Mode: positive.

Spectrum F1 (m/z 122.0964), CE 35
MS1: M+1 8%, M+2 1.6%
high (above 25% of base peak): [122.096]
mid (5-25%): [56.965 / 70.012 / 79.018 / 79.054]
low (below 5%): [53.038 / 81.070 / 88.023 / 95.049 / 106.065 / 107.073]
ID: Ion C8H12N+, likely [M+H]+ of C8H11N; structure open. Eluted at 472 s.

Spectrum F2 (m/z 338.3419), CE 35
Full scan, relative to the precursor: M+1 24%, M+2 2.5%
high (above 25% of base peak): [69.070 [C5H9+] / 71.085 [C5H11+] / 81.070 [C6H9+] / 83.085 [C6H11+] / 84.089 / 95.085 [C7H11+] / 97.101 [C7H13+] / 109.101 [C8H13+] / 114.091 [C6H12NO+] / 121.101 [C9H13+] / 304.309 / 322.319]
mid (5-25%): [82.073 / 93.070 [C7H9+] / 98.105 / 100.076 [C5H10NO+] / 111.080 [C7H11O+] / 111.117 [C8H15+] / 135.117 [C10H15+] / 149.133 [C11H17+ loss of C11H27NO] / 150.136 / 164.151]
ID: Ion formula C22H44NO+; adduct and structure open. Eluted at 473 s.

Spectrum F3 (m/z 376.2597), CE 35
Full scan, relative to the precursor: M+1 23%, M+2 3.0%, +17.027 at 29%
high (above 25% of base peak): [210.132 / 211.135 [C15H17N+•] / 277.182 [C20H23N+•] / 293.206 / 294.209 [C20H26N2+•] / 295.193 [C20H25NO+•] / 303.191 / 304.193 [C21H24N2+•]]
mid (5-25%): [125.071 [C6H9N2O+] / 126.055 [C6H8NO2+] / 127.058 / 209.129 [C11H17N2O2+ loss of C10H17NO] / 209.148 / 218.129 [C12H16N3O+ loss of C9H18O2] / 219.133 / 220.117 / 220.136 / 275.176 [C16H23N2O2+ loss of C5H11NO] / 276.179 / 294.190 / 302.187 [C19H26O3+•] / 360.257]
ID: Tentatively CC(C)(C)C(=O)Nc1cc(NC(=O)C(C)(C)C)cc(NC(=O)C(C)(C)C)c1 (C21H33N3O3, [M+H]+). Eluted at 472 s.
Possible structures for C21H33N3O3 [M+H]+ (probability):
- 0.61 CC(C)(C)C(=O)Nc1cc(NC(=O)C(C)(C)C)cc(NC(=O)C(C)(C)C)c1
- 0.39 something else

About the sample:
Organism: Homo sapiens
Instrument: Thermo Orbitrap Fusion Lumos Tribrid
Study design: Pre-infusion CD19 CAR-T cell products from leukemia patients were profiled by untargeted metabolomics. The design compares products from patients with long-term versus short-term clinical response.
Run details: clinical group: leukemia; method: reversed-phase positive mode; material: pre-infusion CD19 CAR-T cells; outcome: Long term responders; sample source: CAR-T cells
Dataset: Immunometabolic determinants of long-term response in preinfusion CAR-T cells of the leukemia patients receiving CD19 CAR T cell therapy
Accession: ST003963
